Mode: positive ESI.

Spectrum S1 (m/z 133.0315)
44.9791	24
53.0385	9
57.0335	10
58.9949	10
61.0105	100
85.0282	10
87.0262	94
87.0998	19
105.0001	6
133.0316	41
Ion C5H9O2S+, likely [M+H]+ of C5H8O2S; structure open. The spectrum may be mixed. Retention time: 14.9 min. Energy setting: 50.
Candidates for C5H8O2S [M+H]+, with the chance of each: 3-methylsulfanyloxolan-2-one, CSC1CCOC1=O (0.19); not listed (0.81)
Peak assignments: m/z 133.0316 C5H9O2S+ precursor; m/z 105.0001 C3H5O2S+ (C2H4 lost); m/z 87.0262 C4H7S+ (CH2O2 lost); m/z 85.0282 C4H5O2+ (CH4S lost); m/z 61.0105 C2H5S+ (C3H4O2 lost); m/z 58.9949 C2H3S+ (C3H6O2 lost); m/z 57.0335 C3H5O+ (C2H4OS lost); m/z 53.0385 C4H5+ (CH4O2S lost); m/z 44.9791 CHS+ (C4H8O2 lost)

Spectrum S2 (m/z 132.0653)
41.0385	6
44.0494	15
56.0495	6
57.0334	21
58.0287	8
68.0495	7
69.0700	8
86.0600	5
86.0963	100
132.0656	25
The ion is C5H10NO3+. Much of the strong signal is not assigned to this ion. The spectrum may be mixed. Retention time: 14.9 min. Energy setting: 50.

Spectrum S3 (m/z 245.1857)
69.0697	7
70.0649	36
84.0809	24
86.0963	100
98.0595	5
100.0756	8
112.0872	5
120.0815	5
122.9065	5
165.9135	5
[M+H]+ of C12H24N2O3; a weak lead is H-Leu-Ile-OH, CCC(C)C(NC(=O)C(N)CC(C)C)C(=O)O or something close to it. Class: Carboxylic acids and derivatives. Retention time: 14.9 min. Energy setting: 50.
Peak assignments: m/z 120.0815 C8H10N+ (C4H15NO3 lost); m/z 100.0756 C5H10NO+ (C7H15NO2 lost); m/z 98.0595 C5H8NO+ (C7H17NO2 lost); m/z 86.0963 C5H12N+ (C7H13NO3 lost); m/z 84.0809 C5H10N+ (C7H15NO3 lost); m/z 70.0649 C4H8N+ (C8H17NO3 lost); m/z 69.0697 C5H9+ (C7H16N2O3 lost)

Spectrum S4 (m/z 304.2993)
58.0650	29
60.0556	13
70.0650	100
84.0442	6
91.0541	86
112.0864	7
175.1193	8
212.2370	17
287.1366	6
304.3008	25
[M]+ of C21H38N; a weak lead is Benzododecinium, CCCCCCCCCCCC[N+](C)(C)Cc1ccccc1 or something close to it. The call may need more than this one scan. The spectrum may be mixed. Retention time: 14.9 min. Energy setting: 50.
Candidates for C21H38N [M]+, with the chance of each: Benzododecinium, CCCCCCCCCCCC[N+](C)(C)Cc1ccccc1 (0.50); not listed (0.50)
Peak assignments: m/z 304.3008 C21H38N+ precursor; m/z 212.2370 C14H30N+ (C7H8 lost); m/z 91.0541 C7H7+; m/z 70.0650 C4H8N+; m/z 58.0650 C3H8N+

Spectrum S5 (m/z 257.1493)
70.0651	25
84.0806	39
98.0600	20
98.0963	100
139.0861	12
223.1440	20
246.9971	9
Ion C12H21N2O4+, likely [M+H]+ of C12H20N2O4; structure open. The spectrum may be mixed. Retention time: 14.9 min. Energy setting: 50.
Candidates for C12H20N2O4 [M+H]+, with the chance of each: CCC(C)C(NC(=O)CN1CCCC1=O)C(=O)O (0.10); CC(C)CC(NC(=O)C1CCCN1C=O)C(=O)O (in silico) (0.06); CCC(C)C(NC(=O)C1CCCN1C=O)C(=O)O (in silico) (0.05); CC(C)CC(NC(=O)CN1CCCC1=O)C(=O)O (0.03); not listed (0.76)
Peak assignments: m/z 139.0861 C7H11N2O+ (C5H10O3 lost); m/z 98.0963 C6H12N+ (C6H9NO4 lost); m/z 98.0600 C5H8NO+ (C7H13NO3 lost); m/z 84.0806 C5H10N+ (C7H11NO4 lost); m/z 70.0651 C4H8N+ (C8H13NO4 lost)

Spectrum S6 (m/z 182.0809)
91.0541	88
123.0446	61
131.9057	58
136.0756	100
Ion C9H12NO3+, likely [M+H]+ of C9H11NO3; structure open. Retention time: 14.9 min. Energy setting: 50.
Candidates for C9H11NO3 [M+H]+, with the chance of each: Tyrosine, NC(Cc1ccc(O)cc1)C(=O)O (0.37); 3-Hydroxyphenylalanine, NC(Cc1cccc(O)c1)C(=O)O (0.08); o-Tyrosine, NC(Cc1ccccc1O)C(=O)O (0.04); not listed (0.51)
Peak assignments: m/z 136.0756 C8H10NO+ (CH2O2 lost); m/z 123.0446 C7H7O2+ (C2H5NO lost); m/z 91.0541 C7H7+ (C2H5NO3 lost)

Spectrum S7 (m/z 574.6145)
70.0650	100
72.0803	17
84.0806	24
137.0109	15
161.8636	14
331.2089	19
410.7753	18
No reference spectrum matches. No confident formula. Small ions: 84.0806 C5H10N+, 72.0803 C4H10N+, 70.0650 C4H8N+. Often a marker: 84.0806 (lysine or pipecolate immonium), 70.0650 (proline immonium); isomers are possible. The spectrum may be mixed. Retention time: 14.9 min. Energy setting: 50.

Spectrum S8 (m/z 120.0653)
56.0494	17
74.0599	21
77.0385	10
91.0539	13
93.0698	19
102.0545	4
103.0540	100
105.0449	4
The ion is C4H10NO3+. Retention time: 15.0 min. Energy setting: 50.

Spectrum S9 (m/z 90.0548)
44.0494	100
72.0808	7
Tentatively Alanine, CC(N)C(=O)O (C3H7NO2, [M+H]+). Class: Carboxylic acids and derivatives. Retention time: 14.9 min. Energy setting: 50.
Candidates for C3H7NO2 [M+H]+, with the chance of each: Alanine, CC(N)C(=O)O (0.51); Sarcosine, CNCC(=O)O (0.13); not listed (0.36)
Peak assignments: m/z 44.0494 C2H6N+ (CH2O2 lost)

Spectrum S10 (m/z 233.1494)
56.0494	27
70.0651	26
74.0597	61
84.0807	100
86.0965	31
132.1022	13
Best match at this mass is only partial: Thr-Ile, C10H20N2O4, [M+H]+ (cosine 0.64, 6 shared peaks). No confident formula. Small ions: 132.1022 C6H14NO2+, 86.0965 C5H12N+, 84.0807 C5H10N+, 74.0597 C3H8NO+, 70.0651 C4H8N+, 56.0494 C3H6N+. Often a marker: 86.0965 (leucine or isoleucine immonium), 84.0807 (lysine or pipecolate immonium), 70.0651 (proline immonium); isomers are possible. Retention time: 14.9 min. Energy setting: 50.

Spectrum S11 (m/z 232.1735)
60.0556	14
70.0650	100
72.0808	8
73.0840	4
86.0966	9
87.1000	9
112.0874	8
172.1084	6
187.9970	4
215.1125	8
Ion C11H23N2O3+, likely [M+H]+ of C11H22N2O3; structure open. Class: Carboxylic acids and derivatives. What was isolated is the M+1 isotope of that ion. The spectrum may be mixed. Retention time: 14.9 min. Energy setting: 50.

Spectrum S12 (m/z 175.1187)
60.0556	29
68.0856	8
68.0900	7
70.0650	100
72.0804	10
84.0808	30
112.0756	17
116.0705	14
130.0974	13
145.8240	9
Likely Arginine, NC(N)=NCCCC(N)C(=O)O (C6H14N4O2, [M+H]+). Class: Carboxylic acids and derivatives. Retention time: 14.9 min. Energy setting: 50.
Candidates for C6H14N4O2 [M+H]+, with the chance of each: Arginine, NC(N)=NCCCC(N)C(=O)O (0.80); not listed (0.20)
Peak assignments: m/z 130.0974 C5H12N3O+ (CH3NO lost); m/z 116.0705 C5H10NO2+ (CH5N3 lost); m/z 84.0808 C5H10N+ (CH5N3O2 lost); m/z 72.0804 C4H10N+ (C2H5N3O2 lost); m/z 70.0650 C4H8N+ (C2H7N3O2 lost)

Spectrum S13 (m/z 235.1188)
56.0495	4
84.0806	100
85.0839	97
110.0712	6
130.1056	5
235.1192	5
Likely Cyclo(his-pro), O=C1C(Cc2cnc[nH]2)N=C(O)C2CCCN12 (C11H14N4O2, [M+H]+). Class: Carboxylic acids and derivatives. A better scan would help confirm this. The spectrum may be mixed. Retention time: 14.9 min. Energy setting: 50.
Candidates for C11H14N4O2 [M+H]+, with the chance of each: Cyclo(his-pro), O=C1C(Cc2cnc[nH]2)N=C(O)C2CCCN12 (0.82); not listed (0.18)
Peak assignments: m/z 235.1192 C11H15N4O2+ precursor; m/z 110.0712 C5H8N3+ histidine immonium; m/z 84.0806 C5H10N+ (C6H5N3O2 lost); m/z 56.0495 C3H6N+ (C8H9N3O2 lost)

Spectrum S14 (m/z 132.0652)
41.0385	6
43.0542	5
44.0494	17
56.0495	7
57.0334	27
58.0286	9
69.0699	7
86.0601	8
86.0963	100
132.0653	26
The ion is C5H10NO3+. Much of the strong signal is not assigned to this ion. The spectrum may be mixed. Retention time: 15.0 min. Energy setting: 50.

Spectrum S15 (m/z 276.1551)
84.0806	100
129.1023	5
[M+H]+ of C11H21N3O5; a weak lead is lysylglutamic acid, NCCCCC(N)C(=O)NC(CCC(=O)O)C(=O)O or something close to it. Class: Carboxylic acids and derivatives. Retention time: 14.9 min. Energy setting: 50.
Candidates for C11H21N3O5 [M+H]+, with the chance of each: lysylglutamic acid, NCCCCC(N)C(=O)NC(CCC(=O)O)C(=O)O (0.54); gamma-Glutamyllysine, NCCCCC(NC(=O)CCC(N)C(=O)O)C(=O)O (0.03); not listed (0.43)
Peak assignments: m/z 129.1023 C6H13N2O+ (C5H9NO4 lost); m/z 84.0806 C5H10N+ (C6H12N2O5 lost)

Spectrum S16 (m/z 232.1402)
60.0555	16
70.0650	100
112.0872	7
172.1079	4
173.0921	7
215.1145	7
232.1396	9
[M+H]+ of C8H17N5O3; a weak lead is Arginylglycine, N=C(N)NCCCC(N)C(=O)NCC(=O)O or something close to it. Class: Carboxylic acids and derivatives. Retention time: 15.0 min. Energy setting: 50.
Candidates for C8H17N5O3 [M+H]+, with the chance of each: Arginylglycine, N=C(N)NCCCC(N)C(=O)NCC(=O)O (0.64); not listed (0.36)
Peak assignments: m/z 232.1396 C8H18N5O3+ precursor; m/z 215.1145 C8H15N4O3+ (NH3 lost); m/z 173.0921 C7H13N2O3+ (CH5N3 lost); m/z 172.1079 C7H14N3O2+ (CH4N2O lost); m/z 112.0872 C5H10N3+ (C3H8N2O3 lost); m/z 70.0650 C4H8N+ (C4H10N4O3 lost)

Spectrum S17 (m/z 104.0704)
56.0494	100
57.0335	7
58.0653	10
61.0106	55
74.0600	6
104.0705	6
Ion C4H10NO2+, likely [M+H]+ of C4H9NO2; structure open. Retention time: 14.9 min. Energy setting: 50.
Candidates for C4H9NO2 [M+H]+, with the chance of each: (3-aminooxetan-3-yl)methanol, NC1(CO)COC1 (0.11); not listed (0.89)
Peak assignments: m/z 104.0705 C4H10NO2+ precursor; m/z 74.0600 C3H8NO+ (CH2O lost); m/z 58.0653 C3H8N+ (CH2O2 lost); m/z 57.0335 C3H5O+ (CH5NO lost); m/z 56.0494 C3H6N+ (CH4O2 lost)

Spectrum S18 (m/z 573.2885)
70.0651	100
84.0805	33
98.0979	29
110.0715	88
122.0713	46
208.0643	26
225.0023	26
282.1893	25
Best ion formula, uncertain: C25H37N10O6+. A better scan would help confirm this. Retention time: 14.9 min. Energy setting: 50.
Peak assignments: m/z 122.0713 C6H8N3+; m/z 110.0715 C5H8N3+; m/z 84.0805 C5H10N+; m/z 70.0651 C4H8N+

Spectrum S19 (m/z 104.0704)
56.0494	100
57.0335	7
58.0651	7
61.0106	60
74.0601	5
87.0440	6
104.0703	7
Ion C4H10NO2+, likely [M+H]+ of C4H9NO2; structure open. Retention time: 14.9 min. Energy setting: 50.
Candidates for C4H9NO2 [M+H]+, with the chance of each: (3-aminooxetan-3-yl)methanol, NC1(CO)COC1 (0.11); not listed (0.89)
Peak assignments: m/z 104.0703 C4H10NO2+ precursor; m/z 87.0440 C4H7O2+ (NH3 lost); m/z 74.0601 C3H8NO+ (CH2O lost); m/z 58.0651 C3H8N+ (CH2O2 lost); m/z 57.0335 C3H5O+ (CH5NO lost); m/z 56.0494 C3H6N+ (CH4O2 lost)

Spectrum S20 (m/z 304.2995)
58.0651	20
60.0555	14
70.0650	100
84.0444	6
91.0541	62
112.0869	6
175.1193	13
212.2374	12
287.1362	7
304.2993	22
[M]+ of C21H38N; a weak lead is Benzododecinium, CCCCCCCCCCCC[N+](C)(C)Cc1ccccc1 or something close to it. The call may need more than this one scan. The spectrum may be mixed. Retention time: 14.9 min. Energy setting: 50.
Candidates for C21H38N [M]+, with the chance of each: Benzododecinium, CCCCCCCCCCCC[N+](C)(C)Cc1ccccc1 (0.50); not listed (0.50)
Peak assignments: m/z 304.2993 C21H38N+ precursor; m/z 212.2374 C14H30N+ (C7H8 lost); m/z 91.0541 C7H7+; m/z 70.0650 C4H8N+; m/z 58.0651 C3H8N+

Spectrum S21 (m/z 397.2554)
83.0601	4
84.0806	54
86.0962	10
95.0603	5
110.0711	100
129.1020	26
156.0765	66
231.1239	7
[M+H]+ of C18H32N6O4; a weak lead is CC(C)CC(NC(=O)C(Cc1cnc[nH]1)NC(=O)C(N)CCCCN)C(=O)O or something close to it. Class: Polypeptides. Retention time: 14.9 min. Energy setting: 50.
Peak assignments: m/z 156.0765 C6H10N3O2+; m/z 129.1020 C6H13N2O+; m/z 110.0711 C5H8N3+; m/z 95.0603 C5H7N2+; m/z 86.0962 C5H12N+; m/z 84.0806 C5H10N+; m/z 83.0601 C4H7N2+

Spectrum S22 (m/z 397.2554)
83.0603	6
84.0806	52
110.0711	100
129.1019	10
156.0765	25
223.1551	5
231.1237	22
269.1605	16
[M+H]+ of C18H32N6O4; a weak lead is CC(C)CC(NC(=O)C(Cc1cnc[nH]1)NC(=O)C(N)CCCCN)C(=O)O or something close to it. Class: Polypeptides. Retention time: 14.9 min. Energy setting: 50.
Peak assignments: m/z 269.1605 C12H21N4O3+ (C6H12N2O lost); m/z 223.1551 C11H19N4O+ (C7H14N2O3 lost); m/z 156.0765 C6H10N3O2+; m/z 129.1019 C6H13N2O+; m/z 110.0711 C5H8N3+; m/z 84.0806 C5H10N+; m/z 83.0603 C4H7N2+

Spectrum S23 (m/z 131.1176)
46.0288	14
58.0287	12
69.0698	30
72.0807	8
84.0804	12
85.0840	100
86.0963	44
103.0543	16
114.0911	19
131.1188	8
The ion is C6H15N2O+. Retention time: 14.9 min. Energy setting: 50.
Peak assignments: m/z 131.1188 C6H15N2O+ precursor; m/z 114.0911 C6H12NO+ (NH3 lost); m/z 86.0963 C5H12N+ (CH3NO lost); m/z 84.0804 C5H10N+ (CH5NO lost); m/z 72.0807 C4H10N+ (C2H5NO lost); m/z 69.0698 C5H9+ (CH6N2O lost); m/z 58.0287 C2H4NO+ (C4H11N lost); m/z 46.0288 CH4NO+ (C5H11N lost)

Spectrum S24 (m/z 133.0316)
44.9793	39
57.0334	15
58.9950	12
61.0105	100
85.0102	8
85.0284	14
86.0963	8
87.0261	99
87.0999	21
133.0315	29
Ion C5H9O2S+, likely [M+H]+ of C5H8O2S; structure open. The spectrum may be mixed. Retention time: 14.9 min. Energy setting: 50.
Candidates for C5H8O2S [M+H]+, with the chance of each: 3-methylsulfanyloxolan-2-one, CSC1CCOC1=O (0.19); not listed (0.81)
Peak assignments: m/z 133.0315 C5H9O2S+ precursor; m/z 87.0261 C4H7S+ (CH2O2 lost); m/z 85.0284 C4H5O2+ (CH4S lost); m/z 85.0102 C4H5S+ (CH4O2 lost); m/z 61.0105 C2H5S+ (C3H4O2 lost); m/z 58.9950 C2H3S+ (C3H6O2 lost); m/z 57.0334 C3H5O+ (C2H4OS lost); m/z 44.9793 CHS+ (C4H8O2 lost)

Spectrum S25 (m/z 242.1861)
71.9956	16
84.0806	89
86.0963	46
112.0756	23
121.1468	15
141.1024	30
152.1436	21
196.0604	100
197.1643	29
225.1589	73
Ion C12H24N3O2+, likely [M+H]+ of C12H23N3O2; structure open. Retention time: 14.9 min. Energy setting: 50.
Candidates for C12H23N3O2 [M+H]+, with the chance of each: 3-(4-aminobutyl)-6-(2-methylpropyl)piperazine-2,5-dione, CC(C)CC1NC(=O)C(CCCCN)NC1=O (0.34); 3-(4-aminobutyl)-6-[(2S)-butan-2-yl]piperazine-2,5-dione, CCC(C)C1NC(=O)C(CCCCN)NC1=O (in silico) (0.12); not listed (0.54)
Peak assignments: m/z 225.1589 C12H21N2O2+ (NH3 lost); m/z 197.1643 C11H21N2O+ (CH3NO lost); m/z 152.1436 C10H18N+ (C2H6N2O2 lost); m/z 141.1024 C7H13N2O+ (C5H11NO lost); m/z 112.0756 C6H10NO+ (C6H14N2O lost); m/z 86.0963 C5H12N+ (C7H12N2O2 lost); m/z 84.0806 C5H10N+ (C7H14N2O2 lost)

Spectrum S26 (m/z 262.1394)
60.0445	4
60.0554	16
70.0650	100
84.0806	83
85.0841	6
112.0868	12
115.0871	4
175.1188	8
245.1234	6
[M+H]+ of C10H19N3O5; a weak lead is Alpha-Aspartyl-lysine, NCCCCC(NC(=O)C(N)CC(=O)O)C(=O)O or something close to it. Class: Carboxylic acids and derivatives. The spectrum may be mixed. Retention time: 15.0 min. Energy setting: 50.
Peak assignments: m/z 115.0871 C5H11N2O+ (C5H9NO4 lost); m/z 112.0868 C5H10N3+ (C5H10O5 lost); m/z 84.0806 C5H10N+ (C5H10N2O5 lost); m/z 70.0650 C4H8N+ (C6H12N2O5 lost); m/z 60.0445 C2H6NO+

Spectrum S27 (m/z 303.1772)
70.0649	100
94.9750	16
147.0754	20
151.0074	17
The ion is C11H23N6O4+. Class: Polypeptides. A better scan would help confirm this. Retention time: 14.9 min. Energy setting: 50.
Peak assignments: m/z 147.0754 C5H11N2O3+ (C6H12N4O lost); m/z 70.0649 C4H8N+

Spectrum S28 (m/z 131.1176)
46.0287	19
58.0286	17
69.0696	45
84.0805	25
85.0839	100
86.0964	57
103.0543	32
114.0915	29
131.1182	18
The ion is C6H15N2O+. Retention time: 14.9 min. Energy setting: 50.
Peak assignments: m/z 131.1182 C6H15N2O+ precursor; m/z 114.0915 C6H12NO+ (NH3 lost); m/z 86.0964 C5H12N+ (CH3NO lost); m/z 84.0805 C5H10N+ (CH5NO lost); m/z 69.0696 C5H9+ (CH6N2O lost); m/z 58.0286 C2H4NO+ (C4H11N lost); m/z 46.0287 CH4NO+ (C5H11N lost)

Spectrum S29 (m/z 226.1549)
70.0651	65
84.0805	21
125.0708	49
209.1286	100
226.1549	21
Ion C11H20N3O2+, likely [M+H]+ of C11H19N3O2; structure open. Retention time: 14.9 min. Energy setting: 50.
Candidates for C11H19N3O2 [M+H]+, with the chance of each: NCCCCC1NC(=O)C2CCCN2C1=O (0.30); not listed (0.70)
Peak assignments: m/z 226.1549 C11H20N3O2+ precursor; m/z 209.1286 C11H17N2O2+ (NH3 lost); m/z 125.0708 C6H9N2O+ (C5H11NO lost); m/z 84.0805 C5H10N+ (C6H10N2O2 lost); m/z 70.0651 C4H8N+ (C7H12N2O2 lost)

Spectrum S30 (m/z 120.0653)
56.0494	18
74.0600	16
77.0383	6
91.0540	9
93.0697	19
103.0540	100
The ion is C4H10NO3+. Retention time: 14.9 min. Energy setting: 50.

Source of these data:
Species: Escherichia coli
Mass spectrometer: Thermo Orbitrap Exploris 240
Time: 0 h
Strain: clinical isolate
Dose: 4x MIC
Material: culture supernatant
Data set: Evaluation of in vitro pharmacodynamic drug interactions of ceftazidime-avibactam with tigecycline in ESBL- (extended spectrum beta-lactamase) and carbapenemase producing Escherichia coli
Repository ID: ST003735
